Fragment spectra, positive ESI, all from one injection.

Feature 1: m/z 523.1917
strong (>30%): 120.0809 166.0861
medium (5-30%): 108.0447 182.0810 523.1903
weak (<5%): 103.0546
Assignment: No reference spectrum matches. Candidate ion formulas, none certain: C24H31N2O11+, score 0.77. Assuming C24H31N2O11+: main product ions: 182.0810 C9H12NO3+, 166.0861 C9H12NO2+, 120.0809 C8H10N+, 108.0447 C6H6NO+, 103.0546 C8H7+. RT = 4.7 min

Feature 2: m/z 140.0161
strong (>30%): 96.0447 [C5H6NO+] 140.0163 [precursor]
medium (5-30%): 67.8791 80.9455 112.0218 [C5H6NS+] 116.9659
weak (<5%): 82.0293 [C4H4NO+] 94.0656 112.0390
Assignment: Best ion formula, uncertain: C6H6NOS+. The call may need more than this one scan. Confidence 0.84. RT = 4.6 min

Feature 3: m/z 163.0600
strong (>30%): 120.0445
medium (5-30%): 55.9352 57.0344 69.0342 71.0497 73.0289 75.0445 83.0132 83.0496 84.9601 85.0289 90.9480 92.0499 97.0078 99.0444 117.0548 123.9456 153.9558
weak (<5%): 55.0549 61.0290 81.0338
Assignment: Best ion formula, uncertain: C6H11O5+. Much of the strong signal is not assigned to this ion. RT = 4.6 min

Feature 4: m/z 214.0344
strong (>30%): 139.0024 168.0289 [C7H6NO4+]
medium (5-30%): 141.0003 158.0268 171.0836 186.1068
Assignment: Likely 5-((carboxymethyl)-carbamoyl)furan-2-carboxylic acid, O=C(O)CNC(=O)c1ccc(C(=O)O)o1 (C8H7NO6, [M+H]+). Likely class: Carboxylic acids and derivatives. Confidence 0.72. RT = 4.7 min.
Possible structures for C8H7NO6 [M+H]+ (probability): 5-((carboxymethyl)-carbamoyl)furan-2-carboxylic acid, O=C(O)CNC(=O)c1ccc(C(=O)O)o1: 0.72 | not listed: 0.28

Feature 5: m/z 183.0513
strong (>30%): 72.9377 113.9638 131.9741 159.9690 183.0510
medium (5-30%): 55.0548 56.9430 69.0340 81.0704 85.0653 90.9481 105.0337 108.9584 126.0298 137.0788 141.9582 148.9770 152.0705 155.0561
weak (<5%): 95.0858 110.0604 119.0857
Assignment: Best ion formula, uncertain: C6H7N4O3+. Much of the strong signal is not assigned to this ion. RT = 4.6 min

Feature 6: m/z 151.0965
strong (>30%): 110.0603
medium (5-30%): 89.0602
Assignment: The ion is C6H15O4+. Much of the strong signal is not assigned to this ion. RT = 4.6 min

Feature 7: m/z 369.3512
strong (>30%): 369.3507 [precursor]
medium (5-30%): 55.0550 [C4H7+] 57.0705 [C4H9+] 67.0549 [C5H7+] 69.0706 [C5H9+] 81.0704 [C6H9+] 83.0859 [C6H11+] 93.0702 [C7H9+] 95.0859 [C7H11+] 105.0701 [C8H9+] 107.0857 [C8H11+] 109.1014 [C8H13+] 119.0854 [C9H11+] 121.1012 [C9H13+] 133.1009 [C10H13+] 135.1166 [C10H15+] 147.1167 [C11H15+] 149.1321 [C11H17+] 152.0702 161.1322 [C12H17+] 175.1478 [C13H19+] 328.1021
Assignment: [M+H-2H2O]+ of C27H48O2; a weak lead is 5-beta-cholestan-3-beta,6-beta-diol, CC(C)CCCC(C)C1CCC2C3CC(O)C4CC(O)CCC4(C)C3CCC12C or something close to it. Likely class: Steroids and steroid derivatives. Confidence 0.66. RT = 4.6 min

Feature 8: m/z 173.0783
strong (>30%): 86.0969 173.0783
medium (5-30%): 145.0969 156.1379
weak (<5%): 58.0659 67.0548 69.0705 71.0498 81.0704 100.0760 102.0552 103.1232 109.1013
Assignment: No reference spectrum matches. Formula: undetermined. By mass alone: 102.0552 C4H8NO2+, 100.0760 C5H10NO+. RT = 4.6 min

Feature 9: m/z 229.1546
strong (>30%): 229.1543 [precursor]
medium (5-30%): 70.0658 [C4H8N+] 142.0861 [C7H12NO2+]
weak (<5%): 58.0658 [C3H8N+] 60.0815 [C3H10N+] 84.0812 [C5H10N+] 114.0550 [C5H8NO2+] 124.0756 [C7H10NO+] 170.0812 [C8H12NO3+]
Assignment: [M]+ of C11H21N2O3; best candidate, uncertain: Tmap, CC(C(=O)N1CCCC1C(=O)[O-])[N+](C)(C)C. Confidence 0.70. RT = 4.6 min.
Possible structures for C11H20N2O3 [M]+ (probability): Tmap, CC(C(=O)N1CCCC1C(=O)[O-])[N+](C)(C)C: 0.70 | not listed: 0.30

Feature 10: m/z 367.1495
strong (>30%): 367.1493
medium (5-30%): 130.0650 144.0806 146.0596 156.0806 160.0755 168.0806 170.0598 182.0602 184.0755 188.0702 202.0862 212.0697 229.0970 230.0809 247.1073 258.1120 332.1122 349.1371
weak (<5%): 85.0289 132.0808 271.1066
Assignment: The ion at 184.0755 would be the monomer if this is a proton-bound dimer. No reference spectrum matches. Formula: undetermined. Losses from the precursor: H2O + NH3 to 332.1122. By mass alone: 160.0755 C10H10NO+, 156.0806 C11H10N+, 144.0806 C10H10N+, 132.0808 C9H10N+, 130.0650 C9H8N+, 85.0289 C4H5O2+. Possible markers: 130.0650 (indole methylene). RT = 4.6 min

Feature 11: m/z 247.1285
strong (>30%): 72.0814 [C4H10N+ valine immonium] 84.0449 [C4H6NO+] 118.0864 [C5H12NO2+] 247.1284 [precursor]
medium (5-30%): 130.0499 [C5H8NO3+] 184.0965 [C9H14NO3+] 230.1019 [C10H16NO5+]
weak (<5%): 55.0550 [C4H7+] 156.1016 [C8H14NO2+]
Assignment: Likely gamma-glutamylvaline, CC(C)C(NC(=O)CCC(N)C(=O)O)C(=O)O (C10H18N2O5, [M+H]+). Likely class: Carboxylic acids and derivatives. Confidence 0.71. RT = 4.6 min.
Possible structures for C10H18N2O5 [M+H]+ (probability): gamma-glutamylvaline, CC(C)C(NC(=O)CCC(N)C(=O)O)C(=O)O: 0.71 | 2-amino-5-[[(1S)-1-carboxybutyl]amino]-5-oxopentanoic acid, CCCC(NC(=O)CCC(N)C(=O)O)C(=O)O: 0.04 | not listed: 0.25

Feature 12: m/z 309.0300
strong (>30%): 177.0467 309.0298 [precursor]
medium (5-30%): 84.0812 [C5H10N+] 130.0863 [C6H12NO2+] 137.0946 161.1285 176.0430
weak (<5%): 72.0813 [C4H10N+] 95.0606 [C5H7N2+] 120.0810 [C8H10N+] 168.1705
Assignment: [M+K]+ of C11H14N2O4S; best candidate, uncertain: 3-(Cystein-S-yl)paracetamol, CC(=O)Nc1ccc(O)c(SCC(N)C(=O)O)c1. This ion alone may not settle the call. Confidence 0.65. RT = 4.7 min

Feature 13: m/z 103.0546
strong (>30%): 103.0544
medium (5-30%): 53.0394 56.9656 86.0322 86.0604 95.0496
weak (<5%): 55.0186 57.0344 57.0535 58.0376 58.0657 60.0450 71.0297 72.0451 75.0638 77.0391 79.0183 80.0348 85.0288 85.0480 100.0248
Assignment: Best ion formula, uncertain: C8H7+. This scan alone may not settle the call. RT = 4.7 min

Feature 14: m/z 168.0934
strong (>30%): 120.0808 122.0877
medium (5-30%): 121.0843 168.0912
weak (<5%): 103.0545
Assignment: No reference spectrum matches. Formula: undetermined. Losses from the precursor: CH2O2 to 122.0877. RT = 4.6 min

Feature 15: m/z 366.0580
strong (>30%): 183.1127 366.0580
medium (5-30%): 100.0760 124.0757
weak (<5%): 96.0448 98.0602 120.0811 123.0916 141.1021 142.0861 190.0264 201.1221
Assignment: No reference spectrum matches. Formula: undetermined. Losses from the precursor: C6H8O6 to 190.0264. By mass alone: 142.0861 C7H12NO2+, 141.1021 C7H13N2O+, 124.0757 C7H10NO+, 123.0916 C7H11N2+, 120.0811 C8H10N+, 100.0760 C5H10NO+, 98.0602 C5H8NO+, 96.0448 C5H6NO+. RT = 4.6 min

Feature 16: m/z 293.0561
strong (>30%): 132.0654 [C5H10NO3+] 160.0602 [C6H10NO4+] 248.0346 293.0561 [precursor]
medium (5-30%): 74.0607 [C3H8NO+] 86.0605 [C4H8NO+] 88.0397 [C3H6NO2+] 114.0551 [C5H8NO2+] 204.0087 [C8H7NNaO2S+]
weak (<5%): 56.0502 [C3H6N+] 60.0451 [C2H6NO+] 67.0567 84.0814 [C5H10N+] 102.0552 [C4H8NO2+] 276.0288
Assignment: Likely 3-(Cystein-S-yl)paracetamol, CC(=O)Nc1ccc(O)c(SCC(N)C(=O)O)c1 (C11H14N2O4S, [M+Na]+). Likely class: Carboxylic acids and derivatives. This ion alone may not settle the call. Confidence 0.70. RT = 4.7 min

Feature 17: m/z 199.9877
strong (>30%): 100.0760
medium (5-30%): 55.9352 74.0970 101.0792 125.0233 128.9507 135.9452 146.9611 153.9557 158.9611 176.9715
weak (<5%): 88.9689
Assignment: Likely inorganic or metal-containing ion. This scan alone may not settle the call. Confidence 0.78. RT = 4.7 min

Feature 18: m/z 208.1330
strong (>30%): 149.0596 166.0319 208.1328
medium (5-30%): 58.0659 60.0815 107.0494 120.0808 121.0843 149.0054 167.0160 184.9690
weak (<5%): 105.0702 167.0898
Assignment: The ion is C12H18NO2+. RT = 4.6 min

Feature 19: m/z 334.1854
strong (>30%): 85.0289 [C4H5O2+] 334.1854 [precursor]
medium (5-30%): 60.0814 [C3H10N+] 67.0549 [C5H7+] 81.0703 [C6H9+] 86.0967 [C5H12N+] 109.0648 [C7H9O+] 113.0599 [C6H9O2+] 137.0597 [C8H9O2+]
weak (<5%): 84.0812 [C5H10N+] 85.0653 [C5H9O+] 144.1022 [C7H14NO2+] 145.0487 173.0808 [C8H13O4+] 201.1236 202.0700 257.1023 [C12H17O6+]
Assignment: Tentatively the lipid CAR 8:1;O3 (C15H27NO7, [M+H]+). Confidence 0.63. RT = 4.7 min

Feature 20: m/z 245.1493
strong (>30%): 86.0969 [C5H12N+] 132.0654 [C5H10NO3+]
medium (5-30%): 86.0605 [C4H8NO+] 245.1490 [precursor]
weak (<5%): 69.0704 [C5H9+] 214.0530
Assignment: [M+H]+ of C11H20N2O4; probably CC(C)CC(N)C(=O)N1CC(O)CC1C(=O)O or a near isomer. Likely class: Carboxylic acids and derivatives. Confidence 0.70. RT = 4.6 min.
Possible structures for C11H20N2O4 [M+H]+ (probability): CC(C)CC(N)C(=O)N1CC(O)CC1C(=O)O: 0.70 | isoleucyl-hydroxyproline, CCC(C)C(N)C(=O)N1CC(O)CC1C(=O)O: 0.13 | not listed: 0.17

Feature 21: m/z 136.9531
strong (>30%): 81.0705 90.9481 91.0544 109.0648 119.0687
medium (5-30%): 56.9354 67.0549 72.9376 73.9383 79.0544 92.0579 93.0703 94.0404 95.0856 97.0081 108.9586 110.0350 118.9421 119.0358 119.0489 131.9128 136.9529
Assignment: Likely iron adduct ion: FeCH5O4+. Confidence 0.97. RT = 4.5 min

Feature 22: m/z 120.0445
strong (>30%): 92.0499 [C6H6N+] 120.0443 [precursor]
medium (5-30%): 56.0502 61.0402 65.0392 [C5H5+] 74.0606 84.9602
weak (<5%): 67.9455 72.0809 97.0081 102.0551 102.9705 103.0545
Assignment: Likely 2-Aminobenzoic acid, Nc1ccccc1C(=O)O (C7H7NO2, [M+H-H2O]+). Confidence 0.82. RT = 4.5 min.
Possible structures for C7H7NO2 [M+H-H2O]+ (probability): 2-Aminobenzoic acid, Nc1ccccc1C(=O)O: 0.82 | not listed: 0.18

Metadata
Sample origin: Homo sapiens
Study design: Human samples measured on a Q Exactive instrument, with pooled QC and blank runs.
Method: Q Exactive
Data set: data grenoble-08-06-2020-blabla
